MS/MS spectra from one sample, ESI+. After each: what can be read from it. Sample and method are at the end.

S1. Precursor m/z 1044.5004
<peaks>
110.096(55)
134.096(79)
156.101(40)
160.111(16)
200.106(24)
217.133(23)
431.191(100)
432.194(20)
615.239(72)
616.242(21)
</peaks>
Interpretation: By mass alone: 110.096 C7H12N+. Elutes at 1054 s.

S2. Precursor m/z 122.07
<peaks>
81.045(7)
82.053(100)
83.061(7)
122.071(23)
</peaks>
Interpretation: By mass alone: 83.061 C4H7N2+, 81.045 C4H5N2+. Elutes at 1062 s.

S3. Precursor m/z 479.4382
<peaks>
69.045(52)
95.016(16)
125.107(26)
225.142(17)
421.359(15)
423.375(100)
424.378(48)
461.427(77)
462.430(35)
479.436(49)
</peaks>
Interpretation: By mass alone: 125.107 C7H13N2+, 69.045 C3H5N2+. Elutes at 1064 s.

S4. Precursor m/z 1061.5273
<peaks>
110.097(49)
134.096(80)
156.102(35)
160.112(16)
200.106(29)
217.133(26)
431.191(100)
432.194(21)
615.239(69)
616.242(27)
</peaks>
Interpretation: By mass alone: 134.096 C9H12N+, 110.097 C7H12N+. Elutes at 1054 s.

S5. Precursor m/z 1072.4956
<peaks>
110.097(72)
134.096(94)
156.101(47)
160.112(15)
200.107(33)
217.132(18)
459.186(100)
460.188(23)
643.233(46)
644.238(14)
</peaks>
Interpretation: By mass alone: 134.096 C9H12N+, 110.097 C7H12N+. Elutes at 1058 s.

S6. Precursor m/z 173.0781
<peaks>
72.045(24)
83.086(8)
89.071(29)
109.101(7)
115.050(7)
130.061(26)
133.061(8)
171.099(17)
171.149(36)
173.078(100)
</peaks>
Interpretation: By mass alone: 115.050 C4H7N2O2+. Elutes at 1057 s.

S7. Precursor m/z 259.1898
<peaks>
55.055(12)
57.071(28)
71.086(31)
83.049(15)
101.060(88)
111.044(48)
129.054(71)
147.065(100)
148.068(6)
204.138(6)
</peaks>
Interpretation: By mass alone: 101.060 C5H9O2+, 83.049 C5H7O+, 71.086 C5H11+, 57.071 C4H9+, 55.055 C4H7+. Elutes at 1056 s.

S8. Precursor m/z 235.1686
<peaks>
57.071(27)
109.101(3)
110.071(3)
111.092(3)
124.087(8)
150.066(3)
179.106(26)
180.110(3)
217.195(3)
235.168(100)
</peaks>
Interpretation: By mass alone: 109.101 C8H13+, 57.071 C4H9+. Elutes at 1061 s.

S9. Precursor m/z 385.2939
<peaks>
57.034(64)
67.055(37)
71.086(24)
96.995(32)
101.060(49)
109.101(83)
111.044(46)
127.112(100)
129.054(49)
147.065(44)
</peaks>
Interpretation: By mass alone: 111.044 C6H7O2+, 109.101 C8H13+, 101.060 C5H9O2+, 71.086 C5H11+, 67.055 C5H7+, 57.034 C3H5O+. Elutes at 1057 s.

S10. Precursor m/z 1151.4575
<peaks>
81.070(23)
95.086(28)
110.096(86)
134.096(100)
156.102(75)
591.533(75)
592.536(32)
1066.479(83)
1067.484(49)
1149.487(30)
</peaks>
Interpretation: By mass alone: 134.096 C9H12N+, 110.096 C7H12N+, 95.086 C7H11+, 81.070 C6H9+. Elutes at 1054 s.

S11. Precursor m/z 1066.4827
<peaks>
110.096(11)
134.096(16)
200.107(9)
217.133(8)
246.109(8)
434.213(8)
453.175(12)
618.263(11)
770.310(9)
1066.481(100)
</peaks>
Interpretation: By mass alone: 134.096 C9H12N+, 110.096 C7H12N+. Elutes at 1054 s.

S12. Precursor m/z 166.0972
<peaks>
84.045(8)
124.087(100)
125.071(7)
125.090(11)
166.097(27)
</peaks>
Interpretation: By mass alone: 125.071 C6H9N2O+, 124.087 C6H10N3+, 84.045 C4H6NO+. Elutes at 1059 s.

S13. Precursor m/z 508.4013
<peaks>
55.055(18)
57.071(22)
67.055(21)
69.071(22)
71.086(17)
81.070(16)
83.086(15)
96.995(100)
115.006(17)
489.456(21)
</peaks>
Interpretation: By mass alone: 83.086 C6H11+, 81.070 C6H9+, 71.086 C5H11+, 69.071 C5H9+, 67.055 C5H7+, 57.071 C4H9+, 55.055 C4H7+. Elutes at 1059 s.

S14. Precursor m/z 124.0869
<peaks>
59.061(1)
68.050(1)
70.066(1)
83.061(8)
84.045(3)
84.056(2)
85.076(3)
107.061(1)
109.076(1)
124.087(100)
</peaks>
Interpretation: By mass alone: 109.076 C6H9N2+, 107.061 C6H7N2+, 85.076 C4H9N2+, 84.056 C3H6N3+, 83.061 C4H7N2+, 70.066 C4H8N+, 68.050 C4H6N+, 59.061 C2H7N2+. Elutes at 1053 s.

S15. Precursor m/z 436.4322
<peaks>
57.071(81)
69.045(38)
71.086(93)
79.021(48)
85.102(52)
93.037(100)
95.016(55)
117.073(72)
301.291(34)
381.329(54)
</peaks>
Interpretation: By mass alone: 85.102 C6H13+, 71.086 C5H11+, 69.045 C3H5N2+, 57.071 C4H9+. Elutes at 1060 s.

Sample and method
Organism: Streptomyces griseoflavus
MS platform: Q Exactive
Preparation in this study: LC-purified hormaomycin analysed on a Q Exactive mass spectrometer.
Run type: standard
Strain: W384
Method: Q Exactive
Material: hormaomycin (LC purified)
Project: hormaomycin (Streptomyces griseoflavus W384)
